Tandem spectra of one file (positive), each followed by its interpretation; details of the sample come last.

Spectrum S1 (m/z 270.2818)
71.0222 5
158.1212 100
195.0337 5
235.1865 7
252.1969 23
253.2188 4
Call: Best ion formula, uncertain: C17H36NO+. Much of the strong signal is not assigned to this ion. RT 82.2 min.

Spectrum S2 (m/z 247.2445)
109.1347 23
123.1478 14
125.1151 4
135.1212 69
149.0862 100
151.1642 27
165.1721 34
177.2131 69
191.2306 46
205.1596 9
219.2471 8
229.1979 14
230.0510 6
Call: Ion formula C18H31+; adduct and structure open. A better scan would help confirm this. Much of the strong signal is not assigned to this ion. RT 82.9 min.

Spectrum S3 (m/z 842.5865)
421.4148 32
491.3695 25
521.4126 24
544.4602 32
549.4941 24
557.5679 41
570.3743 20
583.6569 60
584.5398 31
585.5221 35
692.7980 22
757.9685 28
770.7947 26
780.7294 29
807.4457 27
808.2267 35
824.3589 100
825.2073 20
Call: Best ion formula, uncertain: C50H76N5O6+. This ion alone may not settle the call. RT 83.2 min.

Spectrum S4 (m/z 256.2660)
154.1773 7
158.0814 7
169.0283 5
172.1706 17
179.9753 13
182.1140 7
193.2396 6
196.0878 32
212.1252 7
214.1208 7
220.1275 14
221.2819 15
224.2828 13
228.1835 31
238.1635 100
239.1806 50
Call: Best ion formula, uncertain: C16H34NO+. A better scan would help confirm this. Much of the strong signal is not assigned to this ion. RT 83.3 min.

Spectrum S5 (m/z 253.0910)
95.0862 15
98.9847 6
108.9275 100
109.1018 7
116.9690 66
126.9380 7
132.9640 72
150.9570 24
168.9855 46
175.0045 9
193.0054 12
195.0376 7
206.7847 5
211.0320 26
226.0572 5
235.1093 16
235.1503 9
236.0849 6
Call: By mass alone: 109.1018 C8H13+, 95.0862 C7H11+. RT 83.6 min.

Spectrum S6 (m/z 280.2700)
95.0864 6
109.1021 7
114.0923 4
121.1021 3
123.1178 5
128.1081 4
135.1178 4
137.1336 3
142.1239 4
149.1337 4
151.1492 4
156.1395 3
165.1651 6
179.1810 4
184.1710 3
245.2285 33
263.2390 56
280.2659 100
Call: No annotation. RT 83.7 min.

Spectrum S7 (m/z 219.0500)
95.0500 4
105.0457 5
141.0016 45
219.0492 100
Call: Main product ions: 141.0016 C6H5O2S+, 95.0500 C6H7O+. Likely Diphenylsulfone, O=S(=O)(c1ccccc1)c1ccccc1 or a close isomer (C12H10O2S, [M+H]+). RT 83.8 min.
Structure candidates for C12H10O2S [M+H]+, most likely first: Diphenylsulfone, O=S(=O)(c1ccccc1)c1ccccc1, p=0.46; none of these, p=0.54

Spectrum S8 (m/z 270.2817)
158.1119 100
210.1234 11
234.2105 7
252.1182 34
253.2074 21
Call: Best ion formula, uncertain: C17H36NO+. Much of the strong signal is not assigned to this ion. RT 84.5 min.

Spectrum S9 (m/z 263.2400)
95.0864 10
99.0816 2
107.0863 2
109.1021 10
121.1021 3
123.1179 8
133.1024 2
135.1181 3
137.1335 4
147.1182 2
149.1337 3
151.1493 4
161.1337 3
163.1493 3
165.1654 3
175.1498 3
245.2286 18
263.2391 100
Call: Fragment formulas: 245.2286 C18H29+, 95.0864 C7H11+. Likely the lipid FA 18:2 (C18H32O2, [M+H-H2O]+). RT 84.6 min.

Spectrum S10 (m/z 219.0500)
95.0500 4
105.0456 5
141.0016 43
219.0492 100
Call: Assigned ions: 141.0016 C6H5O2S+, 95.0500 C6H7O+. Likely Diphenylsulfone, O=S(=O)(c1ccccc1)c1ccccc1 or a close isomer (C12H10O2S, [M+H]+). RT 85.2 min.
Structure candidates for C12H10O2S [M+H]+, most likely first: Diphenylsulfone, O=S(=O)(c1ccccc1)c1ccccc1, p=0.46; none of these, p=0.54

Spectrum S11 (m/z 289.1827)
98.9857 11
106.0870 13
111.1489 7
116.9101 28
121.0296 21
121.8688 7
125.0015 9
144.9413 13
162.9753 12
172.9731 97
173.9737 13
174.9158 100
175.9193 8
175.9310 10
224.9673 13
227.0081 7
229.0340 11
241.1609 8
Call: No confident match or formula. RT 85.3 min.

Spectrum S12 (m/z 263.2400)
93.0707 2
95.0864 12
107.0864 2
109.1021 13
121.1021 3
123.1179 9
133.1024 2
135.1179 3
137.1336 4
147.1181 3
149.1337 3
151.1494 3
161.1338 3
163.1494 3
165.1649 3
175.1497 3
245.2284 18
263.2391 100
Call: Peaks explained: 245.2284 C18H29+, 109.1021 C8H13+, 95.0864 C7H11+. Ion formula C18H31O+; adduct and structure open. RT 85.8 min.

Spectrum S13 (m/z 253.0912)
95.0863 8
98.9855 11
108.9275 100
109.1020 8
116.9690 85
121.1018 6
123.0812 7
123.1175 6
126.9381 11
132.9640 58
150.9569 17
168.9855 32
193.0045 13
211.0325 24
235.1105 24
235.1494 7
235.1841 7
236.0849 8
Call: By mass alone: 123.1175 C9H15+, 121.1018 C9H13+, 109.1020 C8H13+, 95.0863 C7H11+. RT 85.9 min.

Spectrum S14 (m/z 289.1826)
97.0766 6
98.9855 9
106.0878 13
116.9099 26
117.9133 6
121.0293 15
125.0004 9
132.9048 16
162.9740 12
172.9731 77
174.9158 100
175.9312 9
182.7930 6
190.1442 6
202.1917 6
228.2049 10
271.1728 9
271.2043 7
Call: Best ion formula, uncertain: C18H25O3+. A better scan would help confirm this. RT 86.4 min.

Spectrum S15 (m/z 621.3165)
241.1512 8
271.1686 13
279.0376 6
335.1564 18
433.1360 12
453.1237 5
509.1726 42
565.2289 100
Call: Ion formula C33H51O7P2+; adduct and structure open. A better scan would help confirm this. Much of the strong signal is not assigned to this ion. RT 86.8 min.

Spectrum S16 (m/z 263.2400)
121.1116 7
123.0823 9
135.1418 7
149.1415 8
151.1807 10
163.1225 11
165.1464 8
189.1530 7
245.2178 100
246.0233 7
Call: Ion formula C18H31O+; adduct and structure open. A better scan would help confirm this. Much of the strong signal is not assigned to this ion. RT 87.0 min.

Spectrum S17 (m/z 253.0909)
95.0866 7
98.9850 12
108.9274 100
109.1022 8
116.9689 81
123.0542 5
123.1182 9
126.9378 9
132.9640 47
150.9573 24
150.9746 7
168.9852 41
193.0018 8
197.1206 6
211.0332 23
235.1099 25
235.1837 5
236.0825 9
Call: By mass alone: 123.1182 C9H15+, 109.1022 C8H13+, 95.0866 C7H11+. RT 87.0 min.

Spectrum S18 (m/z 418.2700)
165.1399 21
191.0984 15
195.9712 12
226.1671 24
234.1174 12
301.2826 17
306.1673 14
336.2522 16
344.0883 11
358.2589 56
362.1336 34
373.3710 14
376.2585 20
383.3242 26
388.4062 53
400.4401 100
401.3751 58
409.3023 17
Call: Neutral losses: C2H2O to 376.2585. By mass alone: 165.1399 C10H17N2+. RT 87.5 min.

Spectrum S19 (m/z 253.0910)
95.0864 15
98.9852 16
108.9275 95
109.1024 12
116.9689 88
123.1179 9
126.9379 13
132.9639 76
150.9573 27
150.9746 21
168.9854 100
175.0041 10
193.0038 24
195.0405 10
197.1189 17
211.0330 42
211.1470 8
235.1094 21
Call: By mass alone: 123.1179 C9H15+, 109.1024 C8H13+, 95.0864 C7H11+. RT 88.1 min.

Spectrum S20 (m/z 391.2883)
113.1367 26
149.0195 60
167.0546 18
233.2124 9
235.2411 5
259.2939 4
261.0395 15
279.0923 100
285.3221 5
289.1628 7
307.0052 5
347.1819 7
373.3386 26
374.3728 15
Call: Best ion formula, uncertain: C24H39O4+. Much of the strong signal is not assigned to this ion. RT 88.9 min.

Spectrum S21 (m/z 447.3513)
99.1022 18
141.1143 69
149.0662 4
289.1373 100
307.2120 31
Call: Best ion formula, uncertain: C28H47O4+. A better scan would help confirm this. Much of the strong signal is not assigned to this ion. RT 89.5 min.

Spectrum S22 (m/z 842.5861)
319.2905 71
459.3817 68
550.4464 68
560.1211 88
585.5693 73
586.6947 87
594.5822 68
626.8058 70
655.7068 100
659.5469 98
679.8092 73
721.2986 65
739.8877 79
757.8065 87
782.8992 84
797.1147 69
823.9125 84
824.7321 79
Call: Best ion formula, uncertain: C50H76N5O6+. This ion alone may not settle the call. RT 90.0 min.

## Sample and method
Species: Mus musculus
Mass spectrometer: LTQ Orbitrap Velos
Preparation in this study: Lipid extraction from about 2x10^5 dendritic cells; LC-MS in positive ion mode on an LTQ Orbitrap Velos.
Material: dendritic cells
Method: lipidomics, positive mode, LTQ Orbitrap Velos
Treatment: untreated
Time: 0 h
Study: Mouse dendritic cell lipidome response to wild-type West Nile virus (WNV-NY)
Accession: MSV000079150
